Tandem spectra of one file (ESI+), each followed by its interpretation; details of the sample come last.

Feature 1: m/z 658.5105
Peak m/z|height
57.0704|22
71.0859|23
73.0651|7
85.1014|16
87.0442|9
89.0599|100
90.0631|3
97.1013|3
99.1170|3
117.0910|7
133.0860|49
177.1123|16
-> Tentatively C13-Alcohol-10-ethoxylate, CCCCCCCCCCCCCOCCOCCOCCOCCOCCOCCOCCOCCOCCOCCO or a related isomer (C33H68O11, [M+NH4]+). Likely class: Organooxygen compounds. RT = 4.8 min.
Possible structures for C33H68O11 [M+NH4]+ (probability): C13-Alcohol-10-ethoxylate, CCCCCCCCCCCCCOCCOCCOCCOCCOCCOCCOCCOCCOCCOCCO (0.38) | CC(C)CCCCCCCCCCOCCOCCOCCOCCOCCOCCOCCOCCOCCOCCO (0.04) | something else (0.58)
Fragment ions: 57.0704 = C4H9+ | 71.0859 = C5H11+ | 73.0651 = C4H9O+ | 85.1014 = C6H13+ | 87.0442 = C4H7O2+ | 89.0599 = C4H9O2+ | 117.0910 = C6H13O2+ | 133.0860 = C6H13O3+ | 177.1123 = C8H17O4+

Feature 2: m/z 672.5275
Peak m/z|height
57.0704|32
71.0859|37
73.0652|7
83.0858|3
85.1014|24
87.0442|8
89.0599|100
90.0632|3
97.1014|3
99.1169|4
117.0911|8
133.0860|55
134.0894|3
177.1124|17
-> Tentatively CCCCCCCCCCCCCCOCCOCCOCCOCCOCCOCCOCCOCCOCCOCCO or a related isomer (C34H70O11, [M+NH4]+). RT = 4.9 min.
Possible structures for C34H70O11 [M+NH4]+ (probability): CCCCCCCCCCCCCCOCCOCCOCCOCCOCCOCCOCCOCCOCCOCCO (0.59) | something else (0.41)
Fragment ions: 57.0704 = C4H9+ | 71.0859 = C5H11+ | 73.0652 = C4H9O+ | 85.1014 = C6H13+ | 87.0442 = C4H7O2+ | 89.0599 = C4H9O2+ | 117.0911 = C6H13O2+ | 133.0860 = C6H13O3+ | 177.1124 = C8H17O4+

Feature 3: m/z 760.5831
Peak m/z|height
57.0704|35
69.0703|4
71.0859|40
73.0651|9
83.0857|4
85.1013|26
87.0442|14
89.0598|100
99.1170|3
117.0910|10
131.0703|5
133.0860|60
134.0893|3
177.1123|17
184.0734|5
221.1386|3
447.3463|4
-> Tentatively CCCCCCCCCCCCCCOCCOCCOCCOCCOCCOCCOCCOCCOCCOCCOCCOCCO or a related isomer (C38H78O13, [M+NH4]+). RT = 4.8 min.
Possible structures for C38H78O13 [M+NH4]+ (probability): CCCCCCCCCCCCCCOCCOCCOCCOCCOCCOCCOCCOCCOCCOCCOCCOCCO (0.53) | something else (0.47)
Fragment ions: 57.0704 = C4H9+ | 69.0703 = C5H9+ | 71.0859 = C5H11+ | 73.0651 = C4H9O+ | 85.1013 = C6H13+ | 87.0442 = C4H7O2+ | 89.0598 = C4H9O2+ | 117.0910 = C6H13O2+ | 131.0703 = C6H11O3+ | 133.0860 = C6H13O3+ | 177.1123 = C8H17O4+

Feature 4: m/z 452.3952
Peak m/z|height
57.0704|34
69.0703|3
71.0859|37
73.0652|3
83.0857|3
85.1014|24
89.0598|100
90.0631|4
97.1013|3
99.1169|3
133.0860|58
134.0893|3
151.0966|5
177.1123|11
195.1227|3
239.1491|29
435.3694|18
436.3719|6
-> Tentatively CCCCCCCCCCCCCCOCCOCCOCCOCCOCCO or a related isomer (C24H50O6, [M+NH4]+). Likely class: Organooxygen compounds. RT = 5.0 min.
Possible structures for C24H50O6 [M+NH4]+ (probability): CCCCCCCCCCCCCCOCCOCCOCCOCCOCCO (0.55) | something else (0.45)
Fragment ions: 57.0704 = C4H9+ | 71.0859 = C5H11+ | 85.1014 = C6H13+ | 151.0966 = C6H15O4+ | 239.1491 = C10H23O6+ | 435.3694 = C24H51O6+ (loss of NH3)

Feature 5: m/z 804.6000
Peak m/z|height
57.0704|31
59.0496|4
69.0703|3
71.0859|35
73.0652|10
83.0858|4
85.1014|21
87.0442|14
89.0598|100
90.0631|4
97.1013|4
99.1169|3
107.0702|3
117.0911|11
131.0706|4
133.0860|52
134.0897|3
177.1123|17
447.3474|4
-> Tentatively CCCCCCCCCCCCCCOCCOCCOCCOCCOCCOCCOCCOCCOCCOCCOCCOCCOCCO or a related isomer (C40H82O14, [M+NH4]+). RT = 4.9 min.
Possible structures for C40H82O14 [M+NH4]+ (probability): CCCCCCCCCCCCCCOCCOCCOCCOCCOCCOCCOCCOCCOCCOCCOCCOCCOCCO (0.52) | something else (0.48)
Fragment ions: 57.0704 = C4H9+ | 71.0859 = C5H11+ | 73.0652 = C4H9O+ | 83.0858 = C6H11+ | 85.1014 = C6H13+ | 87.0442 = C4H7O2+ | 89.0598 = C4H9O2+ | 117.0911 = C6H13O2+ | 133.0860 = C6H13O3+ | 177.1123 = C8H17O4+

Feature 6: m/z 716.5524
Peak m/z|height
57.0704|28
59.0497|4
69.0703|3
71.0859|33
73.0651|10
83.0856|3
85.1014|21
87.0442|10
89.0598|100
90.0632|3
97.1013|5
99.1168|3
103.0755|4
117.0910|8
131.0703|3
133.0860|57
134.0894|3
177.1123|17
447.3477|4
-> Tentatively CCCCCCCCCCCCCCOCCOCCOCCOCCOCCOCCOCCOCCOCCOCCOCCO or a related isomer (C36H74O12, [M+NH4]+). RT = 4.9 min.
Possible structures for C36H74O12 [M+NH4]+ (probability): CCCCCCCCCCCCCCOCCOCCOCCOCCOCCOCCOCCOCCOCCOCCOCCO (0.56) | something else (0.44)
Fragment ions: 57.0704 = C4H9+ | 71.0859 = C5H11+ | 73.0651 = C4H9O+ | 85.1014 = C6H13+ | 87.0442 = C4H7O2+ | 89.0598 = C4H9O2+ | 97.1013 = C7H13+ | 117.0910 = C6H13O2+ | 133.0860 = C6H13O3+ | 177.1123 = C8H17O4+

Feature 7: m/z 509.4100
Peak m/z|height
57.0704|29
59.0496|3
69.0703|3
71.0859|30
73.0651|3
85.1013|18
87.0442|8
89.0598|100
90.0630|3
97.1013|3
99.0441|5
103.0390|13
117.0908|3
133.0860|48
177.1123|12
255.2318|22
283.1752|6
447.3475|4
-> Small ions: 103.0390 C4H7O3+, 89.0598 C4H9O2+, 87.0442 C4H7O2+, 85.1013 C6H13+, 71.0859 C5H11+, 57.0704 C4H9+. Possible markers: 89.0598 (polyethylene glycol unit). No formula scored well. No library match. RT = 4.9 min

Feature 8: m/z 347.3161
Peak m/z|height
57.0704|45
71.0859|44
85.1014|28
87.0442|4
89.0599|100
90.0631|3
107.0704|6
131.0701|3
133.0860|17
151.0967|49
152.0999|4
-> [M+H]+ of C20H42O4; probably 2-[2-(2-tetradecoxyethoxy)ethoxy]ethanol, CCCCCCCCCCCCCCOCCOCCOCCO or a near isomer. RT = 5.0 min.
Possible structures for C20H42O4 [M+H]+ (probability): 2-[2-(2-tetradecoxyethoxy)ethoxy]ethanol, CCCCCCCCCCCCCCOCCOCCOCCO (0.71) | something else (0.29)
Fragment ions: 57.0704 = C4H9+ | 71.0859 = C5H11+ | 85.1014 = C6H13+ | 107.0704 = C4H11O3+ | 151.0967 = C6H15O4+ (loss of C14H28)

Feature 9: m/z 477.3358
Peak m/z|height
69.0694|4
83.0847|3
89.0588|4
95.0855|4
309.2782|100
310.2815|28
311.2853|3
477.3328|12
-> Tentative composition C30H46NaO3+. This ion alone may not settle the call. RT = 5.4 min

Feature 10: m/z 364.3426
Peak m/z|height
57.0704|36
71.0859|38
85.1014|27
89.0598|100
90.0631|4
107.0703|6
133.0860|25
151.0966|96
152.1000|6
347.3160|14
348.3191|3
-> [M+NH4]+ of C20H42O4; probably 2-[2-(2-tetradecoxyethoxy)ethoxy]ethanol, CCCCCCCCCCCCCCOCCOCCOCCO or a near isomer. RT = 5.0 min.
Possible structures for C20H42O4 [M+NH4]+ (probability): 2-[2-(2-tetradecoxyethoxy)ethoxy]ethanol, CCCCCCCCCCCCCCOCCOCCOCCO (0.70) | something else (0.30)
Fragment ions: 57.0704 = C4H9+ | 71.0859 = C5H11+ | 85.1014 = C6H13+ | 107.0703 = C4H11O3+ | 151.0966 = C6H15O4+ | 347.3160 = C20H43O4+ (loss of NH3)

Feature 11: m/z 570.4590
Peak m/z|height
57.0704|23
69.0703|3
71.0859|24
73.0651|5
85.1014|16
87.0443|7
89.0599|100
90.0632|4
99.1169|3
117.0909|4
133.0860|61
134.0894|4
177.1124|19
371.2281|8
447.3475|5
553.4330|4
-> Tentatively CCCCCCCCCCCCCOCCOCCOCCOCCOCCOCCOCCOCCO or a related isomer (C29H60O9, [M+NH4]+). RT = 4.9 min.
Possible structures for C29H60O9 [M+NH4]+ (probability): CCCCCCCCCCCCCOCCOCCOCCOCCOCCOCCOCCOCCO (0.53) | CC(C)CCCCCCCCCCOCCOCCOCCOCCOCCOCCOCCOCCO (0.05) | CCCCCCCCCCCC(C)OCCOCCOCCOCCOCCOCCOCCOCCO (0.04) | something else (0.38)
Fragment ions: 57.0704 = C4H9+ | 71.0859 = C5H11+ | 73.0651 = C4H9O+ | 85.1014 = C6H13+ | 87.0443 = C4H7O2+ | 89.0599 = C4H9O2+ | 133.0860 = C6H13O3+ | 177.1124 = C8H17O4+ | 371.2281 = C16H35O9+ (loss of C13H29N)

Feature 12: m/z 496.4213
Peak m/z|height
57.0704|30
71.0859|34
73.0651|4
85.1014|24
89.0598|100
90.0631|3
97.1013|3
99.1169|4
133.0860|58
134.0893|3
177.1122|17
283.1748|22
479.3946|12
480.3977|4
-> Tentatively 3,6,9,12,15,18-Hexaoxadotriacontan-1-ol, CCCCCCCCCCCCCCOCCOCCOCCOCCOCCOCCO or a related isomer (C26H54O7, [M+NH4]+). RT = 5.0 min.
Possible structures for C26H54O7 [M+NH4]+ (probability): 3,6,9,12,15,18-Hexaoxadotriacontan-1-ol, CCCCCCCCCCCCCCOCCOCCOCCOCCOCCOCCO (0.58) | something else (0.42)
Fragment ions: 57.0704 = C4H9+ | 71.0859 = C5H11+ | 85.1014 = C6H13+ | 283.1748 = C12H27O7+ | 479.3946 = C26H55O7+ (loss of NH3)

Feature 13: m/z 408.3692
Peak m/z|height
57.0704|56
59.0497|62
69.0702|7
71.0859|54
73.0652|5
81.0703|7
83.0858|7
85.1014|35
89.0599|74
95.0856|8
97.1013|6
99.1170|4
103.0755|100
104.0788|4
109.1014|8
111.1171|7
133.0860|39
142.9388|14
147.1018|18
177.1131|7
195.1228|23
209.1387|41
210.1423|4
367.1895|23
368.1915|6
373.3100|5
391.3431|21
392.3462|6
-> Tentatively 1-[2-[2-[2-(2-methoxyethoxy)ethoxy]ethoxy]ethoxy]tridecane, CCCCCCCCCCCCCOCCOCCOCCOCCOC or a related isomer (C22H46O5, [M+NH4]+). RT = 5.2 min.
Possible structures for C22H46O5 [M+NH4]+ (probability): 1-[2-[2-[2-(2-methoxyethoxy)ethoxy]ethoxy]ethoxy]tridecane, CCCCCCCCCCCCCOCCOCCOCCOCCOC (0.70) | 2-[2-[2-(2-tetradecoxyethoxy)ethoxy]ethoxy]ethanol, CCCCCCCCCCCCCCOCCOCCOCCOCCO (0.05) | something else (0.25)
Fragment ions: 57.0704 = C4H9+ | 59.0497 = C3H7O+ | 69.0702 = C5H9+ | 71.0859 = C5H11+ | 73.0652 = C4H9O+ | 81.0703 = C6H9+ | 83.0858 = C6H11+ | 85.1014 = C6H13+ | 95.0856 = C7H11+ | 97.1013 = C7H13+ | 99.1170 = C7H15+ | 103.0755 = C5H11O2+ | 109.1014 = C8H13+ | 111.1171 = C8H15+ | 147.1018 = C7H15O3+ | 195.1228 = C8H19O5+ | 209.1387 = C9H21O5+ (loss of C13H29N) | 391.3431 = C22H47O5+ (loss of NH3)

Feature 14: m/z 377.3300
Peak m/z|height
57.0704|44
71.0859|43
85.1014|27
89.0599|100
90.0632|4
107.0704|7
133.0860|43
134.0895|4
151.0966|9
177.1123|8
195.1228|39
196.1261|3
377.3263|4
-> Small ions: 107.0704 C4H11O3+, 89.0599 C4H9O2+, 85.1014 C6H13+, 71.0859 C5H11+, 57.0704 C4H9+. Possible markers: 89.0599 (polyethylene glycol unit). No formula scored well. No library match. RT = 4.8 min

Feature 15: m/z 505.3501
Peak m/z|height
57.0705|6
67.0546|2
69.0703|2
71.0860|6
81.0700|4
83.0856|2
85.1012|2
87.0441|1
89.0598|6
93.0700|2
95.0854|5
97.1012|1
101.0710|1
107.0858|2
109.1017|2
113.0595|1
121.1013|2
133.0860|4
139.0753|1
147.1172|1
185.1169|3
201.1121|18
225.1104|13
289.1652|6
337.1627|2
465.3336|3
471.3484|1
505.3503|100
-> Tentative composition C28H50NaO6+. RT = 5.1 min.
Fragment ions: 57.0705 = C4H9+ | 67.0546 = C5H7+ | 69.0703 = C5H9+ | 71.0860 = C5H11+ | 81.0700 = C6H9+ | 83.0856 = C6H11+ | 85.1012 = C6H13+ | 87.0441 = C4H7O2+ | 93.0700 = C7H9+ | 95.0854 = C7H11+ | 97.1012 = C7H13+ | 107.0858 = C8H11+ | 109.1017 = C8H13+ | 113.0595 = C6H9O2+ | 121.1013 = C9H13+ | 139.0753 = C8H11O2+ | 147.1172 = C11H15+ | 185.1169 = C10H17O3+ | 201.1121 = C10H17O4+ | 225.1104 = C10H18NaO4+ | 289.1652 = C14H25O6+ | 337.1627 = C16H26NaO6+ (loss of C12H24) | 505.3503 = C28H50NaO6+ (precursor)

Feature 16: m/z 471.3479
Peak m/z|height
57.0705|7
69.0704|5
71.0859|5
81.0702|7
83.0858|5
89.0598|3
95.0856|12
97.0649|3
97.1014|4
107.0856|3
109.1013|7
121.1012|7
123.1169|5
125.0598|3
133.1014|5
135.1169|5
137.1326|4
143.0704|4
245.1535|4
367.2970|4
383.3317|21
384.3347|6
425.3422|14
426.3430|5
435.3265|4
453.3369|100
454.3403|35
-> Likely formula C30H46O4 ([M+H]+, ion C30H47O4+). A better scan would help confirm this. RT = 5.0 min.
Fragment ions: 57.0705 = C4H9+ | 69.0704 = C5H9+ | 71.0859 = C5H11+ | 81.0702 = C6H9+ | 83.0858 = C6H11+ | 95.0856 = C7H11+ | 109.1013 = C8H13+ | 121.1012 = C9H13+ | 123.1169 = C9H15+ | 133.1014 = C10H13+ | 135.1169 = C10H15+ | 383.3317 = C27H43O+ (loss of C3H4O3) | 425.3422 = C29H45O2+ (loss of CH2O2) | 453.3369 = C30H45O3+ (loss of H2O)

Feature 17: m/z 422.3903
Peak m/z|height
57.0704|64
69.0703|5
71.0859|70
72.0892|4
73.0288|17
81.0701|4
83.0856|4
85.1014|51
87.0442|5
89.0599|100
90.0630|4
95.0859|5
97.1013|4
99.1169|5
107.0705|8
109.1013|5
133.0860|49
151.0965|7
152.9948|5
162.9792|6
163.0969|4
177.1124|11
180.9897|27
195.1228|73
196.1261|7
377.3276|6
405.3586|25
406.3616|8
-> Small ions: 107.0705 C4H11O3+, 99.1169 C7H15+, 95.0859 C7H11+, 89.0599 C4H9O2+, 85.1014 C6H13+, 73.0288 C3H5O2+, 71.0859 C5H11+, 57.0704 C4H9+. Possible markers: 89.0599 (polyethylene glycol unit). No formula scored well. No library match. RT = 5.0 min

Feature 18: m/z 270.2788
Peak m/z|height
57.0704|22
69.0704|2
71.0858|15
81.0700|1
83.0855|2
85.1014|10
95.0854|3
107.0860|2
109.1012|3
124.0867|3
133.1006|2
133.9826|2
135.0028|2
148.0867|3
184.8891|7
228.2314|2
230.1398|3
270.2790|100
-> Tentative composition C17H36NO+. RT = 5.3 min.
Fragment ions: 57.0704 = C4H9+ | 69.0704 = C5H9+ | 71.0858 = C5H11+ (loss of C12H25NO) | 81.0700 = C6H9+ (loss of C11H27NO) | 83.0855 = C6H11+ (loss of C11H25NO) | 85.1014 = C6H13+ (loss of C11H23NO) | 95.0854 = C7H11+ (loss of C10H25NO) | 107.0860 = C8H11+ (loss of C9H25NO) | 109.1012 = C8H13+ (loss of C9H23NO) | 228.2314 = C14H30NO+ (loss of C3H6) | 270.2790 = C17H36NO+ (precursor)

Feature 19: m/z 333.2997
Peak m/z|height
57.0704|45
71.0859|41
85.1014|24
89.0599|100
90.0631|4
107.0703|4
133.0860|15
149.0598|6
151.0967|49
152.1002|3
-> Tentatively 2-[2-(2-tridecoxyethoxy)ethoxy]ethanol, CCCCCCCCCCCCCOCCOCCOCCO or a related isomer (C19H40O4, [M+H]+). RT = 4.8 min.
Possible structures for C19H40O4 [M+H]+ (probability): 2-[2-(2-tridecoxyethoxy)ethoxy]ethanol, CCCCCCCCCCCCCOCCOCCOCCO (0.65) | 2-[2-[2-(11-methyldodecoxy)ethoxy]ethoxy]ethanol, CC(C)CCCCCCCCCCOCCOCCOCCO (0.04) | something else (0.31)
Fragment ions: 57.0704 = C4H9+ | 71.0859 = C5H11+ | 85.1014 = C6H13+ | 107.0703 = C4H11O3+ | 151.0967 = C6H15O4+ (loss of C13H26)

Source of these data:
Organism or sample type: Homo sapiens
Instrument: Q Exactive
Method: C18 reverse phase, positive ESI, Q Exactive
Time: day 6
Material: oral cavity swab
Extract: ethanol-water (9:1)
Repository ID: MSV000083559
